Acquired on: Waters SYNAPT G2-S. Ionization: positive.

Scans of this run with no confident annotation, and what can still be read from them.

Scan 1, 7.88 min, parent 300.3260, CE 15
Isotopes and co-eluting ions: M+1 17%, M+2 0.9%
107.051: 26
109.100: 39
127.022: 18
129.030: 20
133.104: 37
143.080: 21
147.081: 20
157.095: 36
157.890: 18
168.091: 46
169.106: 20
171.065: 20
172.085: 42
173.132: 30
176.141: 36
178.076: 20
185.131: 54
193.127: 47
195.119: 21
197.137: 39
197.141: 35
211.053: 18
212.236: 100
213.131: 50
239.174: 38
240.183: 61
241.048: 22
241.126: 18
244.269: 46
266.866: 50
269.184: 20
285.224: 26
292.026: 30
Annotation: Tentative composition C19H42NO+. Some main peaks are unassigned, so the spectrum may be mixed.

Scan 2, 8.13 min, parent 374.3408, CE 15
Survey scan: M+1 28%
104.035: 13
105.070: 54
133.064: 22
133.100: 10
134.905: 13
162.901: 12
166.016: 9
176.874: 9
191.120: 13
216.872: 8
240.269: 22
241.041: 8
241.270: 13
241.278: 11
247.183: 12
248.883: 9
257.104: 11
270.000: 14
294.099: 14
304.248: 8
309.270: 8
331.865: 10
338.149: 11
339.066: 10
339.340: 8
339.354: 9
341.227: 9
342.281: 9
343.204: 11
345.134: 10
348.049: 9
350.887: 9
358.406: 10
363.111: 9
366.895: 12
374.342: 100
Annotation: Fragments with one fitting formula: 105.070 C8H9+, 104.035 C3H6NO3+. Formula candidates: C25H44NO+ (31% of fragment height).

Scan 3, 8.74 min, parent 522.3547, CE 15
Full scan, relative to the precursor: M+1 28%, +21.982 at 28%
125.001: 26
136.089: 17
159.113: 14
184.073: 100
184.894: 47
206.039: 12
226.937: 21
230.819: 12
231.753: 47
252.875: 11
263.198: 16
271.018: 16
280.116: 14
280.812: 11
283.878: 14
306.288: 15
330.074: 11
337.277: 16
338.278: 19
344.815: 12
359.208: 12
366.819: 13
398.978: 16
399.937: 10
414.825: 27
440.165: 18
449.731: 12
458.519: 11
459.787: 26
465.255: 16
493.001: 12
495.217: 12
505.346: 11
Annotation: Tentative composition C26H53NO7P+.
